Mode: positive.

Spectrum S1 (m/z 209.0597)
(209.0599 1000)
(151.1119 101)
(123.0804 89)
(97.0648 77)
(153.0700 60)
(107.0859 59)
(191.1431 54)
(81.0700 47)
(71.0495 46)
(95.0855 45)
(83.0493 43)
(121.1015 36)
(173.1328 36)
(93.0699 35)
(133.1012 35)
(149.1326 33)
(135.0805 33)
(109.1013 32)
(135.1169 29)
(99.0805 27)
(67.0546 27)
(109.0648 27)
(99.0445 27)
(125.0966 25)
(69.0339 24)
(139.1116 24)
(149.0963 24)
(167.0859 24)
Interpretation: Fragments with one fitting formula: 135.0805 C9H11O+, 125.0966 C8H13O+, 99.0445 C5H7O2+, 83.0493 C5H7O+, 71.0495 C4H7O+, 69.0339 C4H5O+, 67.0546 C5H7+. Retention 5.2 min.

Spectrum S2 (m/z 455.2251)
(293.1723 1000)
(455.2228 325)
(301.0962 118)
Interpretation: Ion formula probably C21H36NaO9+. Retention 3.1 min.
Peak assignments: 293.1723 = C15H26NaO4+; 455.2228 = C21H36NaO9+ precursor

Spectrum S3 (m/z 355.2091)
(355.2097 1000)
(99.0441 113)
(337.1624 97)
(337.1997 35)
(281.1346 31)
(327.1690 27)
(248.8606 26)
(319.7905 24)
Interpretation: Precursor loses H2O to 337.1997. Fragments with one fitting formula: 99.0441 C5H7O2+. Retention 2.3 min.

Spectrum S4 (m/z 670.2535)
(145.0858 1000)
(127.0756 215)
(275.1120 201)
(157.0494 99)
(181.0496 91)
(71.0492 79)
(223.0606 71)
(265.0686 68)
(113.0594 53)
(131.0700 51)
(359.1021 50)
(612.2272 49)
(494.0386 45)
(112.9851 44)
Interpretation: Fragments with one fitting formula: 157.0494 C7H9O4+, 145.0858 C7H13O3+, 131.0700 C6H11O3+, 127.0756 C7H11O2+, 113.0594 C6H9O2+, 71.0492 C4H7O+. Ranked ion formulas (unconfirmed): C25H45NNaO18+ (score 0.13, explains 85%). Retention 2.7 min.

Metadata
Species: Homo sapiens
Acquired on: Q Exactive
Time: day 10
Material: nasal cavity swab
Extract: ethanol-water (1:1)
Method: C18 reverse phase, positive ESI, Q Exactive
Clinical group: Staphylococcus aureus device infection
Treatment: bacteriophage therapy with antibiotics
Title: Bacteriophage
